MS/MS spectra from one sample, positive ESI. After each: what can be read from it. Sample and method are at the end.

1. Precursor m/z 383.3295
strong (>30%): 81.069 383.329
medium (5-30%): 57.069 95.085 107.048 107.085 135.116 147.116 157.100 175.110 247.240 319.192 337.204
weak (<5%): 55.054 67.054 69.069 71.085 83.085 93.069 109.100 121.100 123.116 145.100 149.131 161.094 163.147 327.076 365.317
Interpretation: Tentatively 3,5-cholestadien-7-one, CC(C)CCCC(C)C1CCC2C3C(=O)C=C4C=CCCC4(C)C3CCC12C or a related isomer (C27H42O, [M+H]+). RT = 17.0 min.
Annotated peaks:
55.054 C4H7+
57.069 C4H9+
67.054 C5H7+
69.069 C5H9+
71.085 C5H11+
81.069 C6H9+
83.085 C6H11+
93.069 C7H9+
95.085 C7H11+
107.048 C7H7O+
107.085 C8H11+
109.100 C8H13+
121.100 C9H13+
123.116 C9H15+
135.116 C10H15+
145.100 C11H13+
147.116 C11H15+
149.131 C11H17+
157.100 C12H13+
161.094 C11H13O+
163.147 C12H19+
175.110 C12H15O+
247.240 C18H31+ (C9H12O lost)
365.317 C27H41+ (H2O lost)
383.329 C27H43O+ precursor
Chance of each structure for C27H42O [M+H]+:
3,5-cholestadien-7-one, CC(C)CCCC(C)C1CCC2C3C(=O)C=C4C=CCCC4(C)C3CCC12C: 41%
CC(C)CCCC(C)C1CCC2C3=CC=C4CC(=O)CCC4(C)C3CCC21C: 20%
CC(C)CCCC(C)C1CCC2C3=CC(=O)C4CC=CCC4(C)C3CCC21C: 6%
not listed: 33%

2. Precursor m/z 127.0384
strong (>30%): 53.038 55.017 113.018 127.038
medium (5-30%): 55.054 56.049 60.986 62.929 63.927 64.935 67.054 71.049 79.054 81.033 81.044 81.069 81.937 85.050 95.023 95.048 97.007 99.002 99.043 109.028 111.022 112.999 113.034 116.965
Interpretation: Composition C6H7O3+; not identified further. RT = 17.0 min

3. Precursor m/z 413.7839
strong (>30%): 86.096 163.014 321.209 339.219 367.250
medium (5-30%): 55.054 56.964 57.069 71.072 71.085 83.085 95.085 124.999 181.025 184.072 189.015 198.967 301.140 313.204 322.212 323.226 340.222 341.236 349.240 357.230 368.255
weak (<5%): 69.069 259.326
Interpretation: Fragments with one fitting formula: 95.085 C7H11+, 86.096 C5H12N+, 83.085 C6H11+, 71.085 C5H11+, 57.069 C4H9+, 55.054 C4H7+. No formula scored well. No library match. RT = 17.0 min

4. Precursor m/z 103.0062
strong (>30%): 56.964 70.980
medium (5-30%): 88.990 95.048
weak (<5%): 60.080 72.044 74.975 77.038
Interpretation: Reads as calcium adduct ion (CaC2H7O2+). RT = 17.0 min

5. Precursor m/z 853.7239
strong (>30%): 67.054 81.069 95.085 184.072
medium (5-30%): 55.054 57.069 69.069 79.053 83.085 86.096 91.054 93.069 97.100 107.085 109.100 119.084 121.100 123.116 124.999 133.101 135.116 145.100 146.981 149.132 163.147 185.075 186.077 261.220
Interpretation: Fragments with one fitting formula: 163.147 C12H19+, 149.132 C11H17+, 145.100 C11H13+, 135.116 C10H15+, 133.101 C10H13+, 123.116 C9H15+, 121.100 C9H13+, 119.084 C9H11+, 109.100 C8H13+, 107.085 C8H11+, 97.100 C7H13+, 95.085 C7H11+, 93.069 C7H9+, 91.054 C7H7+, 86.096 C5H12N+, 83.085 C6H11+, 81.069 C6H9+, 79.053 C6H7+, 69.069 C5H9+, 67.054 C5H7+, 57.069 C4H9+, 55.054 C4H7+. No formula scored well. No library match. RT = 17.1 min

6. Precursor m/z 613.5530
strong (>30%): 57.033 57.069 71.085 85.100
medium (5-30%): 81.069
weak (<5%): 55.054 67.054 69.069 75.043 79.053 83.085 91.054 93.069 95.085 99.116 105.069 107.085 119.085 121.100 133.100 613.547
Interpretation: Tentative formulas, best first: C41H73O3+ 0.89. The first would be C41H72O3 as [M+H]+. Under C41H73O3+: peaks explained: 99.116 C7H15+, 91.054 C7H7+, 85.100 C6H13+, 81.069 C6H9+, 71.085 C5H11+, 67.054 C5H7+, 57.069 C4H9+, 57.033 C3H5O+. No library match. RT = 17.1 min

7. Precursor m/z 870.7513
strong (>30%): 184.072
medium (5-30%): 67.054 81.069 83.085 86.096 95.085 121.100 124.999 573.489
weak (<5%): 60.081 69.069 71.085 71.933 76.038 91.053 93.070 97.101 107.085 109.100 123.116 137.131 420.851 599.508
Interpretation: Fragments with one fitting formula: 121.100 C9H13+, 95.085 C7H11+, 86.096 C5H12N+, 83.085 C6H11+, 81.069 C6H9+, 67.054 C5H7+. No formula scored well. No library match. RT = 17.1 min

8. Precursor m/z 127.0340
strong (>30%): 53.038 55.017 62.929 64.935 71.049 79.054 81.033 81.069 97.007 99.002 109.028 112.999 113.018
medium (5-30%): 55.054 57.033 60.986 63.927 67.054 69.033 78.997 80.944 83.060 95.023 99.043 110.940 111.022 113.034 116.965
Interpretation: Precursor loses C2H4 to 99.002. Fragments with one fitting formula: 53.038 C4H5+. No formula scored well. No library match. RT = 17.1 min

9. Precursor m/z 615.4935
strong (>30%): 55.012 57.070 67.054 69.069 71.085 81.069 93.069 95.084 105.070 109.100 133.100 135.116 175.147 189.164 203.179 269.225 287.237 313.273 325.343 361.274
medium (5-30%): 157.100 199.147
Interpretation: Best ion formula, uncertain: C39H67O5+. This scan alone may not settle the call. RT = 17.1 min.
Annotated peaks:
57.070 C4H9+
67.054 C5H7+
69.069 C5H9+
71.085 C5H11+
81.069 C6H9+
93.069 C7H9+
95.084 C7H11+
105.070 C8H9+
109.100 C8H13+
133.100 C10H13+
135.116 C10H15+
157.100 C12H13+
175.147 C13H19+
199.147 C15H19+
269.225 C20H29+
325.343 C22H45O+

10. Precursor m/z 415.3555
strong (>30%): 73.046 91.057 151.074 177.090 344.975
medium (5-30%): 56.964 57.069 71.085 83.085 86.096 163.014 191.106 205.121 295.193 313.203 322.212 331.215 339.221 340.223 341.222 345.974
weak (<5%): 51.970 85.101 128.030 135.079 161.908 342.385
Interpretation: Fragments with one fitting formula: 151.074 C9H11O2+, 86.096 C5H12N+, 83.085 C6H11+, 71.085 C5H11+, 57.069 C4H9+. No formula scored well. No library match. RT = 17.1 min

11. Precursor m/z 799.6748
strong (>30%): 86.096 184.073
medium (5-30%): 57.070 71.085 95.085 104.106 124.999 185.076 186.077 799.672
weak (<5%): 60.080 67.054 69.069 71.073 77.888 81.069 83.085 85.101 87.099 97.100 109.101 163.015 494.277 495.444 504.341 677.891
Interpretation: Fragments with one fitting formula: 104.106 C5H14NO+, 95.085 C7H11+, 86.096 C5H12N+, 71.085 C5H11+, 57.070 C4H9+. No formula scored well. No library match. RT = 17.1 min

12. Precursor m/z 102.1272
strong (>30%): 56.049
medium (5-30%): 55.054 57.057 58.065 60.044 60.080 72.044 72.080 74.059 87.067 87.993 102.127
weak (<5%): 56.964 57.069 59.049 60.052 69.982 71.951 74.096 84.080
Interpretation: Likely formula C6H15N ([M+H]+, ion C6H16N+). RT = 17.1 min

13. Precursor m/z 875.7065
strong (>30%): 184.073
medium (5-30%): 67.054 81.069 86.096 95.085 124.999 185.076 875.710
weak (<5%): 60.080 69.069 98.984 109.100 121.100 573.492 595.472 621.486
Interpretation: Fragments with one fitting formula: 95.085 C7H11+, 86.096 C5H12N+, 81.069 C6H9+, 67.054 C5H7+. No formula scored well. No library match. RT = 17.1 min

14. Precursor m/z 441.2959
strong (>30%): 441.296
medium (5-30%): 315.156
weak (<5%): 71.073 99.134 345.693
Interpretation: Likely formula C26H42O4 ([M+Na]+, ion C26H42NaO4+). RT = 17.1 min

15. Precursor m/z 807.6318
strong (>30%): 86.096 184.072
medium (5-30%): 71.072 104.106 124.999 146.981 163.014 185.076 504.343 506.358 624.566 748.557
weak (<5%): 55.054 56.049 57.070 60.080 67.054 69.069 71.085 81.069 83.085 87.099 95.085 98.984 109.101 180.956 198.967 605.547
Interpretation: Best ion formula, uncertain: C45H89N2NaO6P+. RT = 17.1 min.
Annotated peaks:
81.069 C6H9+
86.096 C5H12N+
95.085 C7H11+
104.106 C5H14NO+
146.981 C2H5NaO4P+
504.343 C26H51NO6P+
506.358 C26H53NO6P+
748.557 C42H80NNaO6P+ (C3H9N lost)

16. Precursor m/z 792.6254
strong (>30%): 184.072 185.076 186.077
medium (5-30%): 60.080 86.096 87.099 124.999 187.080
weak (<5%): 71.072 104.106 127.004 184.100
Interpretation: Fragments with one fitting formula: 86.096 C5H12N+, 60.080 C3H10N+. No formula scored well. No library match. RT = 17.2 min

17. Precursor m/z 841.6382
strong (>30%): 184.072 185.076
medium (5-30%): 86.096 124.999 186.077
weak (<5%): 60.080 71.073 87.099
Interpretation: Best ion formula, uncertain: C47H90N2O8P+. This ion alone may not settle the call. RT = 17.2 min.
Annotated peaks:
86.096 C5H12N+
124.999 C2H6O4P+
184.072 C5H15NO4P+

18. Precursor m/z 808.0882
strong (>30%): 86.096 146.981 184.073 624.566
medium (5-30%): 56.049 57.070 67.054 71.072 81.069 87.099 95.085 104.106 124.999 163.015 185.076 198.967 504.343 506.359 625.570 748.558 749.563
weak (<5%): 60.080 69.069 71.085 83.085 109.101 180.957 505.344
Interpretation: Fragments with one fitting formula: 104.106 C5H14NO+, 95.085 C7H11+, 86.096 C5H12N+, 81.069 C6H9+, 67.054 C5H7+, 57.070 C4H9+, 56.049 C3H6N+. No formula scored well. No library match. RT = 17.2 min

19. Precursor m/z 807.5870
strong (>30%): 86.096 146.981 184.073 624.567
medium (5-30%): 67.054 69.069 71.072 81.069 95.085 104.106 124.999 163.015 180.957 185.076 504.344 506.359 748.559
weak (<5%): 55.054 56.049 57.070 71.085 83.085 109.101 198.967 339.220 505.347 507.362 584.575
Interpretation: Fragments with one fitting formula: 104.106 C5H14NO+, 95.085 C7H11+, 86.096 C5H12N+, 81.069 C6H9+, 69.069 C5H9+, 67.054 C5H7+. No formula scored well. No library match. RT = 17.2 min

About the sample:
Source: Homo sapiens
Instrument: Orbitrap Fusion Lumos
Preparation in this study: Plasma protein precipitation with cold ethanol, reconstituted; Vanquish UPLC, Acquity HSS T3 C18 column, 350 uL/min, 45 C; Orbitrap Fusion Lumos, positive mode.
Method: C18 HSS T3, positive mode
Group: suite 3 material B
Extract: cold ethanol protein precipitation
Material: plasma (NIST RM 8231 suite)
Data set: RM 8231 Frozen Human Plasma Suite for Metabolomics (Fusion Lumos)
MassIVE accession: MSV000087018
